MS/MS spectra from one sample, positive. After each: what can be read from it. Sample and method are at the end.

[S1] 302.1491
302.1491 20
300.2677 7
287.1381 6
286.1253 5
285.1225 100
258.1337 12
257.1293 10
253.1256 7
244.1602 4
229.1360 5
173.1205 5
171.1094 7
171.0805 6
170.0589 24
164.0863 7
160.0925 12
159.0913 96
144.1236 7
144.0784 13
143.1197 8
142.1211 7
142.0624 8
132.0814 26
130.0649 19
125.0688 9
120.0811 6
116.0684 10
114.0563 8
[M+H]+ of C16H19N3O3; probably trp-pro, NC(Cc1c[nH]c2ccccc12)C(=O)N1CCCC1C(=O)O or a near isomer. Likely class: Carboxylic acids and derivatives. This scan alone may not settle the call. (p = 0.85). Observed at 203 s.
Chance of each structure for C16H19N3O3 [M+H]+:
0.85 trp-pro, NC(Cc1c[nH]c2ccccc12)C(=O)N1CCCC1C(=O)O
0.15 none of these
Assigned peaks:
m/z 120.0811 C8H10N+
m/z 130.0649 C9H8N+
m/z 132.0814 C9H10N+
m/z 159.0913 C10H11N2+
m/z 171.0805 C12H11O+
m/z 257.1293 C15H17N2O2+ (CH3NO lost)
m/z 285.1225 C16H17N2O3+ (NH3 lost)
m/z 302.1491 precursor

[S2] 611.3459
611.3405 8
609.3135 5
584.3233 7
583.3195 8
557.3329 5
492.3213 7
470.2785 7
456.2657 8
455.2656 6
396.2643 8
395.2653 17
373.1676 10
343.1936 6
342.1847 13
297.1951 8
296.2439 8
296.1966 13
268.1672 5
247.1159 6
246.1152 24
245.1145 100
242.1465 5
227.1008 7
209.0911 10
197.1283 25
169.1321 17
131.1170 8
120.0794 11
Tentative composition C33H47N4O7+. This scan alone may not settle the call. (p = 0.73). Observed at 257 s.
Assigned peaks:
m/z 131.1170 C6H15N2O+
m/z 197.1283 C10H17N2O2+
m/z 209.0911 C10H13N2O3+
m/z 245.1145 C10H17N2O5+
m/z 296.1966 C15H26N3O3+
m/z 297.1951 C19H25N2O+
m/z 342.1847 C24H24NO+
m/z 395.2653 C20H35N4O4+
m/z 396.2643 C24H34N3O2+
m/z 455.2656 C25H35N4O4+
m/z 470.2785 C30H36N3O2+
m/z 492.3213 C30H42N3O3+
m/z 557.3329 C30H45N4O6+ (C3H2O lost)
m/z 611.3405 precursor

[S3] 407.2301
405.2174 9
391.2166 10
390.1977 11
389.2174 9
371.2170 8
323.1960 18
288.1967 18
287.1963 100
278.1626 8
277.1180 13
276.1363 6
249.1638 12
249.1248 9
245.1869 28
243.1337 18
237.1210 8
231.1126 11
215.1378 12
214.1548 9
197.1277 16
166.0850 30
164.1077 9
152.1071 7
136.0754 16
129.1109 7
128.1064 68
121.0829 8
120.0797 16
Tentative composition C20H31N4O5+. (p = 0.67). Observed at 222 s.
Assigned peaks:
m/z 128.1064 C7H14NO+
m/z 136.0754 C8H10NO+
m/z 152.1071 C9H14NO+
m/z 164.1077 C10H14NO+
m/z 166.0850 C7H10N4O+•
m/z 197.1277 C10H17N2O2+
m/z 214.1548 C10H20N3O2+
m/z 215.1378 C10H19N2O3+
m/z 231.1126 C13H15N2O2+
m/z 243.1337 C11H19N2O4+
m/z 245.1869 C12H25N2O3+
m/z 249.1248 C13H17N2O3+
m/z 277.1180 C14H17N2O4+
m/z 287.1963 C14H27N2O4+
m/z 323.1960 C17H27N2O4+ (C3H4N2O lost)
m/z 389.2174 C20H29N4O4+ (H2O lost)

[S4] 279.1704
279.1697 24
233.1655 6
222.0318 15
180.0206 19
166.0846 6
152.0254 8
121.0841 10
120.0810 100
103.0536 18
Tentative composition C15H23N2O3+. (p = 0.69). Observed at 210 s.
Assigned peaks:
m/z 103.0536 C8H7+
m/z 120.0810 C8H10N+
m/z 233.1655 C14H21N2O+ (CH2O2 lost)
m/z 279.1697 precursor

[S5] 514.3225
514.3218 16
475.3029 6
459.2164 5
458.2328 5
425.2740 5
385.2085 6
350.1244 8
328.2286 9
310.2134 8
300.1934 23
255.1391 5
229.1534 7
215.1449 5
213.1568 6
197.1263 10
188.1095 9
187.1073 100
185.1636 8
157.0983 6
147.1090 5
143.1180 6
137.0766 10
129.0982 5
Likely formula C24H43N5O7 ([M+H]+, ion C24H44N5O7+). (p = 0.75). Observed at 216 s.
Assigned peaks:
m/z 143.1180 C7H15N2O+
m/z 187.1073 C8H15N2O3+
m/z 197.1263 C8H15N5O+•
m/z 255.1391 C17H19O2+
m/z 310.2134 C16H28N3O3+
m/z 328.2286 C21H30NO2+
m/z 385.2085 C17H29N4O6+
m/z 425.2740 C21H37N4O5+ (C3H7NO2 lost)
m/z 514.3218 precursor

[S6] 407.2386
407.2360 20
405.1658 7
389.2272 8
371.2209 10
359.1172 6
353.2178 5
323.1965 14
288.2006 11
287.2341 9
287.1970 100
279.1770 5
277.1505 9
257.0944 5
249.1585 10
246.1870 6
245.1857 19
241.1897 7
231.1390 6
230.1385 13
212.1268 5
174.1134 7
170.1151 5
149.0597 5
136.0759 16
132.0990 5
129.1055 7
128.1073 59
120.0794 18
Candidate ion formulas, none certain: C18H35N2O8+, score 0.57. If right, neutral C18H34N2O8, [M+H]+. Under C18H35N2O8+: assigned ions: 389.2272 C18H33N2O7+, 353.2178 C16H33O8+, 323.1965 C17H27N2O4+, 287.2341 C15H31N2O3+, 287.1970 C14H27N2O4+, 245.1857 C12H25N2O3+, 241.1897 C13H25N2O2+, 230.1385 C11H20NO4+, 212.1268 C11H18NO3+, 174.1134 C8H16NO3+, 149.0597 C9H9O2+, 136.0759 C8H10NO+, 128.1073 C7H14NO+. Mass differences fit C6H10O5 to 245.1857. Observed at 225 s.

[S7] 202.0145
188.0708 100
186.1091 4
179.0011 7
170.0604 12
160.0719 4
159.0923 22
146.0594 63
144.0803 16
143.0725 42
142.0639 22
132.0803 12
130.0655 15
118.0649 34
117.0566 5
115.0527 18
Unassigned. Observed at 86 s.

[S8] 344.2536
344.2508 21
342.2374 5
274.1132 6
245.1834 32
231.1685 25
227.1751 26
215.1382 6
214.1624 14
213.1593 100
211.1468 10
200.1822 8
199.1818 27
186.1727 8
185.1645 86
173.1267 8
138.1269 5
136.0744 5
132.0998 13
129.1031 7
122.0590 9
[M+H]+ of C17H33N3O4; a weak lead is Ile-Val-Leu, CCC(C)C(N)C(=O)NC(C(=O)NC(CC(C)C)C(=O)O)C(C)C or something close to it. Likely class: Polypeptides. (p = 0.50). Observed at 217 s.
Assigned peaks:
m/z 129.1031 C6H13N2O+
m/z 138.1269 C9H16N+
m/z 185.1645 C10H21N2O+
m/z 211.1468 C16H19+
m/z 213.1593 C11H21N2O2+
m/z 215.1382 C10H19N2O3+
m/z 227.1751 C12H23N2O2+
m/z 344.2508 precursor

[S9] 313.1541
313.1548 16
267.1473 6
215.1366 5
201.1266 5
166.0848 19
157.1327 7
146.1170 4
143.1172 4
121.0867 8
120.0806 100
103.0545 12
[M+H]+ of C18H20N2O3; probably Phe-Phe, NC(Cc1ccccc1)C(=O)NC(Cc1ccccc1)C(=O)O or a near isomer. Likely class: Carboxylic acids and derivatives. (p = 0.84). Observed at 219 s.
Chance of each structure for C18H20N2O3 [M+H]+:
0.84 Phe-Phe, NC(Cc1ccccc1)C(=O)NC(Cc1ccccc1)C(=O)O
0.16 none of these
Assigned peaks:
m/z 103.0545 C8H7+
m/z 120.0806 C8H10N+
m/z 143.1172 C7H15N2O+
m/z 201.1266 C14H17O+
m/z 313.1548 precursor

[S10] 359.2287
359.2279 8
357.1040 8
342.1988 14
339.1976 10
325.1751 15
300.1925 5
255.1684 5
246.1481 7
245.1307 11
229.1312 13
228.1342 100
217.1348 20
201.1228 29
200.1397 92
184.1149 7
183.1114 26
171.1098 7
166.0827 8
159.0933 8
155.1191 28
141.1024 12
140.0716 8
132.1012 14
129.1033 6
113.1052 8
Likely formula C16H30N4O5 ([M+H]+, ion C16H31N4O5+). Likely class: Polypeptides. (p = 0.89). Observed at 206 s.
Chance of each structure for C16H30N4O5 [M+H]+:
0.07 Asn-Ile-Ile, CCC(C)C(NC(=O)C(NC(=O)C(N)CC(N)=O)C(C)CC)C(=O)O
0.05 Asn-Leu-Leu, CC(C)CC(NC(=O)C(CC(C)C)NC(=O)C(N)CC(N)=O)C(=O)O
0.88 none of these
Assigned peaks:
m/z 132.1012 C6H14NO2+
m/z 140.0716 C7H10NO2+
m/z 141.1024 C7H13N2O+
m/z 166.0827 C4H12N3O4+
m/z 200.1397 C9H18N3O2+
m/z 201.1228 C9H17N2O3+
m/z 217.1348 C13H17N2O+
m/z 228.1342 C10H18N3O3+
m/z 246.1481 C15H20NO2+
m/z 300.1925 C14H26N3O4+ (C2H5NO lost)
m/z 359.2279 precursor

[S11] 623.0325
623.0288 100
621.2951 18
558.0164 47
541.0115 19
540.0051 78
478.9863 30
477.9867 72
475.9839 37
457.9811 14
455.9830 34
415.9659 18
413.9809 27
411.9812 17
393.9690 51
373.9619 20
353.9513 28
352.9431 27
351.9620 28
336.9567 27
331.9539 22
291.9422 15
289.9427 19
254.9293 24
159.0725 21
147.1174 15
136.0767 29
By mass alone: 147.1174 C11H15+, 136.0767 C8H10NO+. Often a marker: 136.0767 (tyrosine immonium); isomers are possible. Observed at 193 s.

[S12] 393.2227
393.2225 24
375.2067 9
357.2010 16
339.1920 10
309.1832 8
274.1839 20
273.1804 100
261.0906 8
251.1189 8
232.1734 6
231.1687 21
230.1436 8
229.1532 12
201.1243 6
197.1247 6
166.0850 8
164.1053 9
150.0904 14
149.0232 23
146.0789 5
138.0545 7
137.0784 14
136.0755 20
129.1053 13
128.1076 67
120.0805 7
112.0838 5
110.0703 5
Mass differences fit 2 H2O to 357.2010, C6H10O5 to 231.1687. By mass alone: 128.1076 C7H14NO+, 120.0805 C8H10N+. Observed at 206 s.

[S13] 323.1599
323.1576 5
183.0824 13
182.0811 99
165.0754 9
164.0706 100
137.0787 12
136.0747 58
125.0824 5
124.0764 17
Tentative composition C16H23N2O5+. (p = 0.51). Observed at 215 s.
Assigned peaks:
m/z 124.0764 C7H10NO+
m/z 136.0747 C8H10NO+
m/z 164.0706 C9H10NO2+
m/z 182.0811 C9H12NO3+
m/z 323.1576 precursor

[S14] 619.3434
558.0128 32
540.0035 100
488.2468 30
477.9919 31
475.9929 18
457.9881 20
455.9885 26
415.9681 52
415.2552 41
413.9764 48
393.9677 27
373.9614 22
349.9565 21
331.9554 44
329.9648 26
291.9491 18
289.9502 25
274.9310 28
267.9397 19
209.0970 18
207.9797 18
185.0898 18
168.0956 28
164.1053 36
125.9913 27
Tentative composition C30H47N6O8+. This scan alone may not settle the call. Much of the strong signal is not assigned to this ion. Observed at 242 s.

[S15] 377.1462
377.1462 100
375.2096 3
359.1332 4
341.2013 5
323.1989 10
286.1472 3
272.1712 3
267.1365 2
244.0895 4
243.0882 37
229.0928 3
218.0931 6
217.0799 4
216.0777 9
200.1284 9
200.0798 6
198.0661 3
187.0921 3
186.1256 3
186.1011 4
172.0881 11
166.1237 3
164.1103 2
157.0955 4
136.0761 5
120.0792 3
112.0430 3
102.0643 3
Tentatively Riboflavin, Cc1cc2nc3c(=O)[nH]c(=O)nc-3n(CC(O)C(O)C(O)CO)c2cc1C (C17H20N4O6, [M+H]+). Likely class: Pteridines and derivatives. (p = 0.58). Observed at 197 s.
Chance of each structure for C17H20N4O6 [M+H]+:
0.58 Riboflavin, Cc1cc2nc3c(=O)[nH]c(=O)nc-3n(CC(O)C(O)C(O)CO)c2cc1C
0.09 Cc1ccc2c(nc3c(=O)[nH]c(=O)nc-3n2CC(O)C(O)C(O)CO)c1C
0.33 none of these
Assigned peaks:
m/z 136.0761 C8H10NO+
m/z 166.1237 C10H16NO+
m/z 172.0881 C12H12O+•
m/z 198.0661 C11H8N3O+
m/z 200.0798 C8H12N2O4+•
m/z 216.0777 C11H10N3O2+
m/z 218.0931 C11H12N3O2+
m/z 229.0928 C8H13N4O4+
m/z 243.0882 C12H11N4O2+
m/z 359.1332 C17H19N4O5+ (H2O lost)
m/z 377.1462 precursor

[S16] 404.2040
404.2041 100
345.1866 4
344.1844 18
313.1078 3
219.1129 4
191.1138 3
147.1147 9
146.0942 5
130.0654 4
Mass differences fit C2H4O2 to 344.1844. By mass alone: 130.0654 C9H8N+. Often a marker: 130.0654 (indole methylene); isomers are possible. Observed at 251 s.

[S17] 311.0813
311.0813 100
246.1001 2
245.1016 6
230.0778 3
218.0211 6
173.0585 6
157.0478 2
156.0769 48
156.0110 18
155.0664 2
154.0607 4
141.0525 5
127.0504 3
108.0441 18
[M+H]+ of C12H14N4O4S, probably Sulfadimethoxine, COc1cc(NS(=O)(=O)c2ccc(N)cc2)nc(OC)n1. Likely class: Benzene and substituted derivatives. (p = 0.77). Observed at 254 s.
Chance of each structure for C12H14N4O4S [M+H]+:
0.77 Sulfadimethoxine, COc1cc(NS(=O)(=O)c2ccc(N)cc2)nc(OC)n1
0.09 sulphamoprine, COc1cc(OC)nc(NS(=O)(=O)c2ccc(N)cc2)n1
0.05 Sulfadoxine, COc1ncnc(NS(=O)(=O)c2ccc(N)cc2)c1OC
0.09 none of these
Assigned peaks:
m/z 108.0441 C6H6NO+
m/z 127.0504 C5H7N2O2+
m/z 154.0607 C6H8N3O2+
m/z 156.0110 C6H6NO2S+
m/z 156.0769 C6H10N3O2+
m/z 173.0585 C9H7N3O+•
m/z 311.0813 precursor

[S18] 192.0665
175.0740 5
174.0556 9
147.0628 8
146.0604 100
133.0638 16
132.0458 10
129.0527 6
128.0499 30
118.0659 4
[M+H]+ of C10H9NO3, probably (2-oxo-2,3-dihydro-1H-indol-3-yl)acetic acid, O=C(O)CC1C(O)=Nc2ccccc21. Likely class: Indoles and derivatives. (p = 0.86). Observed at 197 s.
Chance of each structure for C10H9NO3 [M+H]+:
0.86 (2-oxo-2,3-dihydro-1H-indol-3-yl)acetic acid, O=C(O)CC1C(O)=Nc2ccccc21
0.14 none of these
Assigned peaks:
m/z 118.0659 C8H8N+ (C2H2O3 lost)
m/z 128.0499 C9H6N+ (CH2O2 + H2O lost)
m/z 133.0638 C9H9O+ (CHNO2 lost)
m/z 146.0604 C9H8NO+ (CH2O2 lost)
m/z 174.0556 C10H8NO2+ (H2O lost)

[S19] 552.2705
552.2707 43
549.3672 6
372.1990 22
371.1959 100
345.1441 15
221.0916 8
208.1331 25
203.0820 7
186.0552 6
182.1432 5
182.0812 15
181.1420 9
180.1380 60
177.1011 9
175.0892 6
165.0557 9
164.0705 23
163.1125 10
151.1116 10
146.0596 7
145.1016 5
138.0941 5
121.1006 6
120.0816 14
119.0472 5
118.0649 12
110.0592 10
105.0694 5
By mass alone: 163.1125 C11H15O+, 121.1006 C9H13+, 120.0816 C8H10N+, 118.0649 C8H8N+. Observed at 279 s.

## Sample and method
Source: Homo sapiens
Mass spectrometer: maXis
Study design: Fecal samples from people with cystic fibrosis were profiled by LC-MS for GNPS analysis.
Clinical group: cystic fibrosis
Material: feces
Data set: CF Fecal study
